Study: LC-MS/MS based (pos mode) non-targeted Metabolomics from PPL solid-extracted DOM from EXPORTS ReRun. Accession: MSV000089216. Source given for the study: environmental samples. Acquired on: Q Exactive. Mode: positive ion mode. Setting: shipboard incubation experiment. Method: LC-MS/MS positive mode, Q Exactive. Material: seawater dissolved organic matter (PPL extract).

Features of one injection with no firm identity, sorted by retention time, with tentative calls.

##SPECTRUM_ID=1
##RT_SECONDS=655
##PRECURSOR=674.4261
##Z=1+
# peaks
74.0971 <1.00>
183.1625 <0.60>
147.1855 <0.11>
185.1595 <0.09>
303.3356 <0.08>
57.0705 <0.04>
Low-mass fragments fit 74.0971 C4H12N+. Tentative formulas, best first: C38H60NO9+, score 0.22. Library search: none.

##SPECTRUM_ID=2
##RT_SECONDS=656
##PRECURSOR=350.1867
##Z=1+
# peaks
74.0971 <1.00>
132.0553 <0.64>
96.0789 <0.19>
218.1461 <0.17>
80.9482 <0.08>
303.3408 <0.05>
Mass differences fit C5H8O4 to 218.1461. Low-mass fragments fit 74.0971 C4H12N+. No formula scored well. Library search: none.

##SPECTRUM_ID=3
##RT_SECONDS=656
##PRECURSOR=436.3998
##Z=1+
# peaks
74.0971 <1.00>
57.0707 <0.11> (C4H9+)
Tentative composition C24H54NO5+. (p = 0.87)

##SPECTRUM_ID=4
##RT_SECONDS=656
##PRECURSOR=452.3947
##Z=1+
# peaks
89.0603 <1.00>
133.0861 <0.46>
57.0707 <0.20> (C4H9+)
71.0863 <0.19> (C5H11+)
239.1488 <0.17> (C10H23O6+)
74.0971 <0.14>
85.1017 <0.11> (C6H13+)
177.1125 <0.06>
303.3259 <0.04>
[M+NH4]+ of C24H50O6; probably CCCCCCCCCCCCCCOCCOCCOCCOCCOCCO or a near isomer. (p = 0.72).
Structure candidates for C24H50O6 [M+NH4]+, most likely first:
CCCCCCCCCCCCCCOCCOCCOCCOCCOCCO: 72%
something else: 28%

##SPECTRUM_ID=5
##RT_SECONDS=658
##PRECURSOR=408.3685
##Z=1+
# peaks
89.0602 <1.00>
133.0861 <0.32>
57.0706 <0.26> (C4H9+)
71.0862 <0.24> (C5H11+)
195.1227 <0.17> (C8H19O5+)
85.1017 <0.17> (C6H13+)
74.0971 <0.15>
218.1468 <0.08>
107.0704 <0.05> (C4H11O3+)
177.1120 <0.05>
Tentatively 2-[2-[2-(2-tetradecoxyethoxy)ethoxy]ethoxy]ethanol, CCCCCCCCCCCCCCOCCOCCOCCOCCO or a related isomer (C22H46O5, [M+NH4]+). Class: Organooxygen compounds. (p = 0.62).
Structure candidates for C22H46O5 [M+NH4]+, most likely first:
2-[2-[2-(2-tetradecoxyethoxy)ethoxy]ethoxy]ethanol, CCCCCCCCCCCCCCOCCOCCOCCOCCO: 62%
something else: 38%

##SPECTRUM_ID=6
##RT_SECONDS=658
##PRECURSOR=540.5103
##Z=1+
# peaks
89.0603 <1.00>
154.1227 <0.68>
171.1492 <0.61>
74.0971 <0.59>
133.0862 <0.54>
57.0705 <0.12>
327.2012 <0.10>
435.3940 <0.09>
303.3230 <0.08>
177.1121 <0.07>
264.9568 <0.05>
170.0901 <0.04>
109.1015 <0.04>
Low-mass fragments fit 171.1492 C9H19N2O+, 154.1227 C9H16NO+, 133.0862 C6H13O3+, 89.0603 C4H9O2+. No formula scored well. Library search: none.

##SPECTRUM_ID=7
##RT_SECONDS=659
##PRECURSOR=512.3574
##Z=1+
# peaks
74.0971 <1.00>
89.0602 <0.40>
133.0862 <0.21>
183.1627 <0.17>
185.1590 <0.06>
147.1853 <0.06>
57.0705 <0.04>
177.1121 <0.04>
Low-mass fragments fit 133.0862 C6H13O3+, 89.0602 C4H9O2+, 74.0971 C4H12N+. Tentative formulas, best first: C28H50NO7+, score 0.19. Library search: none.

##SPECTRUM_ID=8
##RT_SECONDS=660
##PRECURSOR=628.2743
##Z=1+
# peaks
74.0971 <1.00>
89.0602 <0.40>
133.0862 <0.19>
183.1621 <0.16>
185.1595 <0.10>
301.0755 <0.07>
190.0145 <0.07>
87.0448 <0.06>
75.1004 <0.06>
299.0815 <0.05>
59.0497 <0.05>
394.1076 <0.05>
Low-mass fragments fit 133.0862 C6H13O3+, 89.0602 C4H9O2+, 74.0971 C4H12N+, 59.0497 C3H7O+. No formula scored well. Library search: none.

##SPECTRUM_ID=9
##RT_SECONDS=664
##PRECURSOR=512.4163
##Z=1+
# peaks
74.0971 <1.00>
183.1625 <0.25>
89.0603 <0.22> (C4H9O2+)
133.0863 <0.11> (C6H13O3+)
185.1590 <0.09>
147.1858 <0.06>
Tentative composition C26H58NO8+. (p = 0.89)

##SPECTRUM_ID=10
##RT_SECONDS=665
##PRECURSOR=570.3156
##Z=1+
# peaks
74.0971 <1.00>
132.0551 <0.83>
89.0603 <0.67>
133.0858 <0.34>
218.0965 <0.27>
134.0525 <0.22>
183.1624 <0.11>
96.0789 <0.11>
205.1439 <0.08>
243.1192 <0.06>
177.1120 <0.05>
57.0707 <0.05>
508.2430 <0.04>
Low-mass fragments fit 133.0858 C6H13O3+, 89.0603 C4H9O2+, 74.0971 C4H12N+. No formula scored well. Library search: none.

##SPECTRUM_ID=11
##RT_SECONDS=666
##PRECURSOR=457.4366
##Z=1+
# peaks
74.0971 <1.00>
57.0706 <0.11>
Tentative formulas, best first: C27H57N2O3+, score 0.56. Top candidate: [M+H]+ of C27H56N2O3. If C27H57N2O3+: assigned ions: 74.0971 C4H12N+, 57.0706 C4H9+. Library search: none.

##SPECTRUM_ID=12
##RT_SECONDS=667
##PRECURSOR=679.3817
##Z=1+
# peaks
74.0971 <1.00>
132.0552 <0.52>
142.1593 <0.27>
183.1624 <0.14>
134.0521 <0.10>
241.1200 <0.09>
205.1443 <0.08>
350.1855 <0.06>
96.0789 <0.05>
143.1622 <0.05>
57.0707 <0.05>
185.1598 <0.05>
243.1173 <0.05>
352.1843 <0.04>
Low-mass fragments fit 142.1593 C9H20N+, 74.0971 C4H12N+. No formula scored well. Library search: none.

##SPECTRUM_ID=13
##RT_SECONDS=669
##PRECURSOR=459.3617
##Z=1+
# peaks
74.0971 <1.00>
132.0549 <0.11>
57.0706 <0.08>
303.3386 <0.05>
Low-mass fragments fit 74.0971 C4H12N+. Tentative formulas, best first: C25H51N2O3S+, score 0.12. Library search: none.

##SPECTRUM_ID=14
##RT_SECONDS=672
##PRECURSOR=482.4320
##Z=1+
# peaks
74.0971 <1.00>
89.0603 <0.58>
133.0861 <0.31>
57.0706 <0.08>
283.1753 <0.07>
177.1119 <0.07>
Low-mass fragments fit 133.0861 C6H13O3+, 89.0603 C4H9O2+, 74.0971 C4H12N+. No formula scored well. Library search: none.

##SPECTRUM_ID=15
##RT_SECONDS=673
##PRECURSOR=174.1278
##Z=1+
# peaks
174.1278 <1.00> (C12H16N+ precursor)
132.0809 <0.22> (C9H10N+ (C3H6 lost))
73.0290 <0.10>
102.0917 <0.10>
118.0656 <0.06> (C8H8N+ (C4H8 lost))
159.1038 <0.06> (C11H13N+•)
145.0886 <0.05> (C10H11N+•)
101.0255 <0.04>
84.0813 <0.03> (C5H10N+ (C7H6 lost))
158.0968 <0.03> (C11H12N+ (CH4 lost))
151.9388 <0.03>
144.0812 <0.02> (C10H10N+ (C2H6 lost))
106.0651 <0.02> (C7H8N+ (C5H8 lost))
100.0243 <0.02>
133.9280 <0.02>
105.0149 <0.01>
[M+H]+ of C12H15N; best candidate, uncertain: 2,2,4-Trimethyl-1,2-dihydroquinoline, CC1=CC(C)(C)Nc2ccccc21. This scan alone may not settle the call. (p = 0.61).
Structure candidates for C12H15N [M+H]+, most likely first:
2,2,4-Trimethyl-1,2-dihydroquinoline, CC1=CC(C)(C)Nc2ccccc21: 61%
something else: 39%

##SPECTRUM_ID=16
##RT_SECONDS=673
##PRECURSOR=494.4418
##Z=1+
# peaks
74.0971 <1.00>
57.0706 <0.11> (C4H9+)
303.3304 <0.07>
89.0597 <0.04>
Tentative composition C27H60NO6+. This spectrum alone may not be enough to confirm it. (p = 0.60)

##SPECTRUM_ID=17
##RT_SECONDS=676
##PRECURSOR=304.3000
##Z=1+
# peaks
304.3000 <1.00> (C21H38N+ precursor)
91.0548 <0.33> (C7H7+)
80.0501 <0.28> (C5H6N+)
212.2380 <0.14> (C14H30N+ (C7H8 lost))
58.0658 <0.11> (C3H8N+)
80.9482 <0.06>
57.0706 <0.04> (C4H9+)
82.9453 <0.03>
224.8463 <0.03>
71.0861 <0.03> (C5H11+)
129.9878 <0.02>
76.9353 <0.02>
62.9727 <0.02>
[M]+ of C21H38N; probably Benzododecinium, CCCCCCCCCCCC[N+](C)(C)Cc1ccccc1 or a near isomer. (p = 0.70).
Structure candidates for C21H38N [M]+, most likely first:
Benzododecinium, CCCCCCCCCCCC[N+](C)(C)Cc1ccccc1: 70%
Cetylpyridinium, CCCCCCCCCCCCCCCC[n+]1ccccc1: 6%
something else: 24%

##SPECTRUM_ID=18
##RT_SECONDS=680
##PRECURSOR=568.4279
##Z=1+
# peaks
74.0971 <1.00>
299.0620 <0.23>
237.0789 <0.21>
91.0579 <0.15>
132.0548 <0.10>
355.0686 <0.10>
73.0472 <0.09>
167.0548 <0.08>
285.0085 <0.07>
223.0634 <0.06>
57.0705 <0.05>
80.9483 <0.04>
Low-mass fragments fit 74.0971 C4H12N+, 57.0705 C4H9+. No formula scored well. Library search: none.

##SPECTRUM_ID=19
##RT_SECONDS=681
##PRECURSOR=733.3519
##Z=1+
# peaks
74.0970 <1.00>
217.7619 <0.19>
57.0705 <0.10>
Low-mass fragments fit 74.0970 C4H12N+, 57.0705 C4H9+. No formula scored well. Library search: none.
